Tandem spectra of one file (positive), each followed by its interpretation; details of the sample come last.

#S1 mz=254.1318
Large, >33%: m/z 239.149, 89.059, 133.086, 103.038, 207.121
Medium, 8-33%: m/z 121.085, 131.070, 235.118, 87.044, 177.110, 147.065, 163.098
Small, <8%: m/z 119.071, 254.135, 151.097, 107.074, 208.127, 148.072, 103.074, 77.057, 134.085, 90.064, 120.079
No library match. Formula: undetermined. Elutes at 107 s.

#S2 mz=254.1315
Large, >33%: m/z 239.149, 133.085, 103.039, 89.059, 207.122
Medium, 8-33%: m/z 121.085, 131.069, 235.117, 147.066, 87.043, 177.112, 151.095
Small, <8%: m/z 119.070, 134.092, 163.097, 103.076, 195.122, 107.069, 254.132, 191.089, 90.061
Reads as magnesium adduct ion (MgC8H21N3O3Na+). Elutes at 108 s.

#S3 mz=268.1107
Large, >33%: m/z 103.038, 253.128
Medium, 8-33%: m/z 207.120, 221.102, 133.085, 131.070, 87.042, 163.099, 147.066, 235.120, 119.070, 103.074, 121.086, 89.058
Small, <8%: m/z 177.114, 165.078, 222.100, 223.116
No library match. Formula: undetermined. Elutes at 110 s.

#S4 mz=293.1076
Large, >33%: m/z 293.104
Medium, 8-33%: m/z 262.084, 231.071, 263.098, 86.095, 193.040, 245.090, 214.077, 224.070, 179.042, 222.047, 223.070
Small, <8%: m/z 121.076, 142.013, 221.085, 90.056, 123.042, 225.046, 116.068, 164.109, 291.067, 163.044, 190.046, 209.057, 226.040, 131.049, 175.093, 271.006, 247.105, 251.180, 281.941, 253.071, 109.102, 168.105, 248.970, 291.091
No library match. Formula: undetermined. Small ions: 142.013 C5H4NO4+, 121.076 C7H9N2+, 86.095 C5H12N+. Commonly read as 86.095 (leucine or isoleucine immonium), though other structures fit. Elutes at 113 s.

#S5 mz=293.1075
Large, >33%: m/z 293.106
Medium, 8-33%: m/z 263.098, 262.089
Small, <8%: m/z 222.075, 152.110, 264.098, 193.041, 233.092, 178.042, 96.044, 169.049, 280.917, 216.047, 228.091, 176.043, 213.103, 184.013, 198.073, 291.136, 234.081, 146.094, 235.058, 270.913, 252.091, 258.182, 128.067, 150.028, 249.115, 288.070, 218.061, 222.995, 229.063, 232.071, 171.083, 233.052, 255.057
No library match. Formula: undetermined. Losses from the precursor: CH2O to 263.098. Elutes at 114 s.

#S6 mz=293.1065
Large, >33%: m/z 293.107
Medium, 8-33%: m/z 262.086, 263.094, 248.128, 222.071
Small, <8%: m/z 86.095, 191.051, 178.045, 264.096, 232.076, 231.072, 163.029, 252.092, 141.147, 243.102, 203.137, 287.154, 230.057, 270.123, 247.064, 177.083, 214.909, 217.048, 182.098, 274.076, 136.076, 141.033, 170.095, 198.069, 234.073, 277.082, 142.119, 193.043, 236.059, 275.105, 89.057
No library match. Formula: undetermined. Losses from the precursor: CH2O to 263.094, C2H6O to 247.064. Small ions: 170.095 C12H12N+, 136.076 C8H10NO+. Elutes at 115 s.

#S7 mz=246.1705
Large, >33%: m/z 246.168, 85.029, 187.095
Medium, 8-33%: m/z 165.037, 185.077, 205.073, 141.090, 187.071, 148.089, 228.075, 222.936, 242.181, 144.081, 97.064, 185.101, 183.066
The ion is C12H24NO4+. Elutes at 119 s.

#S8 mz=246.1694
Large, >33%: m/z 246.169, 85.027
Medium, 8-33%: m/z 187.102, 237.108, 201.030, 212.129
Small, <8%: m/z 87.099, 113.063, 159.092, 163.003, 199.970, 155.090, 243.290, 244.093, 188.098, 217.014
Best ion formula, uncertain: C12H24NO4+. Elutes at 120 s.

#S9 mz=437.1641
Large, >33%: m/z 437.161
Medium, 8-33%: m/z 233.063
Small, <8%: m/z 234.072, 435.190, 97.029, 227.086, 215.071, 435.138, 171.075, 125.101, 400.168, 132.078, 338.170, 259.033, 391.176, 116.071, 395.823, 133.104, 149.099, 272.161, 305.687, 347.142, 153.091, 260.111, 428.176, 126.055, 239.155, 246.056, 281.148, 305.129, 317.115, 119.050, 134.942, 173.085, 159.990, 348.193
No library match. Formula: undetermined. Small ions: 126.055 C6H8NO2+, 116.071 C5H10NO2+, 97.029 C5H5O2+. Elutes at 124 s.

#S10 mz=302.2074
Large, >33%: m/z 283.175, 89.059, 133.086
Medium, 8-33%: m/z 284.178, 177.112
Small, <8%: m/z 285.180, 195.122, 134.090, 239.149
Reads as magnesium adduct ion (MgC16H31O2Na+). Elutes at 128 s.

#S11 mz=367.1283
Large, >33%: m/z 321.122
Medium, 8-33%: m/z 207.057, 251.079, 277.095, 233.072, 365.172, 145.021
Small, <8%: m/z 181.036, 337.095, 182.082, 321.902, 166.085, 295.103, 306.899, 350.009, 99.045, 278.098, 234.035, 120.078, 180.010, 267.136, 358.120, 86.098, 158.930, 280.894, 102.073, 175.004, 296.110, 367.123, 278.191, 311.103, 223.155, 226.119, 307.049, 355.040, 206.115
C20H19N2O5+; most likely C20H18N2O5 as [M+H]+. No structure assigned. Elutes at 128 s.
Peaks: 99.045: C5H7O2+; 166.085: C9H12NO2+; 182.082: C9H12NO3+ loss of C11H7NO2; 251.079: C12H13NO5+•; 267.136: C18H19O2+ loss of C2N2O3; 277.095: C14H15NO5+•; 321.122: C19H17N2O3+ loss of CH2O2

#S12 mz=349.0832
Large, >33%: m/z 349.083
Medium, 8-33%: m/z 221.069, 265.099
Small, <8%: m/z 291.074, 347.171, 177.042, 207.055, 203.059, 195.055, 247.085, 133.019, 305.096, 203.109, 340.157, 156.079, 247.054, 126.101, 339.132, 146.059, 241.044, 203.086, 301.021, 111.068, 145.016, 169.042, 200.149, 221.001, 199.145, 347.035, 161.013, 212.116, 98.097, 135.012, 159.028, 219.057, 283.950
Likely Tacapenem, CC(O)C1C(=O)N2C(C(=O)O)=C(SC3CNC(=O)C3)C(C)C12 (C14H18N2O5S, [M+Na]+). Elutes at 131 s.
Peaks: 98.097: C6H12N+; 146.059: C9H8NO+; 156.079: C9H11NNa+ loss of C5H7NO5S; 159.028: C6H7O5+ loss of C8H11N2NaS; 169.042: C7H9N2OS+ loss of C7H9NaO4; 203.086: C11H16NaS+ loss of C3H2N2O5; 221.001: C9H5N2O3S+ loss of C5H13NaO2; 241.044: C13H9N2OS+ loss of CH9NaO4; 247.054: C12H11N2O2S+ loss of C2H7NaO3; 265.099: C13H17N2O2S+ loss of CHNaO3; 349.083: C14H18N2NaO5S+ precursor
Possible structures for C14H18N2O5S [M+Na]+ (probability): Tacapenem, CC(O)C1C(=O)N2C(C(=O)O)=C(SC3CNC(=O)C3)C(C)C12 0.71; none of these 0.29

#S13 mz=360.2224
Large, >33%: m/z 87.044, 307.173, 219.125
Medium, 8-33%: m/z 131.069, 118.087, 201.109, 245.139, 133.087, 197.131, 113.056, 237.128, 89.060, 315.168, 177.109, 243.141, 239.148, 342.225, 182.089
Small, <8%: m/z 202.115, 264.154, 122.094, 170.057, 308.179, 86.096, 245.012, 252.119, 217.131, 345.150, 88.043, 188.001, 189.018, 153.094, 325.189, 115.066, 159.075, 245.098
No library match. Formula: undetermined. Small ions: 159.075 C6H11N2O3+, 118.087 C5H12NO2+, 89.060 C4H9O2+, 87.044 C4H7O2+, 86.096 C5H12N+. Elutes at 132 s.

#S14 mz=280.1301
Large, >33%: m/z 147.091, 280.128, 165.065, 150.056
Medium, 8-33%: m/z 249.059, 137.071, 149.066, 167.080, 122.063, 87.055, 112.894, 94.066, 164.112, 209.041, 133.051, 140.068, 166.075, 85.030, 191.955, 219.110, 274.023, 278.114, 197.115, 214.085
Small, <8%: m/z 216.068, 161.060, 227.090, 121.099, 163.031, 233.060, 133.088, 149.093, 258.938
Best ion formula, uncertain: C13H18N3O4+. This scan alone may not settle the call. Elutes at 137 s.
Peaks: 87.055: C3H7N2O+ loss of C10H11NO3; 137.071: C7H9N2O+ loss of C6H9NO3; 147.091: C9H11N2+ loss of C4H7NO4; 165.065: C8H9N2O2+ loss of C5H9NO2; 280.128: C13H18N3O4+ precursor
Possible structures for C13H17N3O4 [M+H]+ (probability): Cc1ncc(CO)c(C=NN2CCCC2C(=O)O)c1O (in silico) 0.10; none of these 0.90

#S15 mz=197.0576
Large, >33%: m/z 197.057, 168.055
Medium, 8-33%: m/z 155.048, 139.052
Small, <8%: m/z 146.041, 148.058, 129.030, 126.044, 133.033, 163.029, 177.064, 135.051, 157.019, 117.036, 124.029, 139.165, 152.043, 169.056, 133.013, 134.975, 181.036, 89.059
Best ion formula, uncertain: C11H10NaO2+. This ion alone may not settle the call. Elutes at 143 s.
Peaks: 129.030: C7H6NaO+ loss of C4H4O; 155.048: C11H7O+ loss of H3NaO; 168.055: C10H9NaO+•; 197.057: C11H10NaO2+ precursor

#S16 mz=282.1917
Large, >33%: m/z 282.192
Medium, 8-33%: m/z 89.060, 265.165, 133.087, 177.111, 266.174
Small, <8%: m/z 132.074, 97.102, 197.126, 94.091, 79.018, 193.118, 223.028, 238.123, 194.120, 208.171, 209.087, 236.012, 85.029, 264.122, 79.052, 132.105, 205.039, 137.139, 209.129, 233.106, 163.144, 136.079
The ion is C12H28NO6+. This scan alone may not settle the call. Elutes at 144 s.

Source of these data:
Organism: Homo sapiens
Mass spectrometer: maXis
Study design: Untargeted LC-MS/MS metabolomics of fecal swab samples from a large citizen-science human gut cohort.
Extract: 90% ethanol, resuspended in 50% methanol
Material: feces
Title: AmericanGut3K dataset
MassIVE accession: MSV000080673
